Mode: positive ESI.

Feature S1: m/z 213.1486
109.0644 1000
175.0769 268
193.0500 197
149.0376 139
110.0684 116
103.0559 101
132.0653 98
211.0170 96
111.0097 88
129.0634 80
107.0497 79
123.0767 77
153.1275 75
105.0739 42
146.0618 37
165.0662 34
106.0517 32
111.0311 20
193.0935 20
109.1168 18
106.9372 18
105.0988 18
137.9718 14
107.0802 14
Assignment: Fragments: 153.1275 C10H17O+, 109.0644 C7H9O+, 107.0497 C7H7O+. Ion formula probably C12H21O3+. Eluted at 12.5 min.
Ranked candidates for C12H20O3 [M+H]+: 4-methyl-4-(2-propan-2-yloxyethoxy)cyclohexa-1,5-dien-1-ol, CC(C)OCCOC1(C)C=CC(O)=CC1 (0.11); other (0.89)

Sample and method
Species: Salinispora
Instrument: 6520 Quadrupole Time-of-Flight LC/MS
Study design: Salinispora strains were analysed by LC-MS and molecular networking combined with pattern-based genome mining to link biosynthetic gene clusters to their products.
Data set: Molecular networking and pattern-based genome mining improves discovery of biosynthetic gene clusters and their products from Salinispora
MassIVE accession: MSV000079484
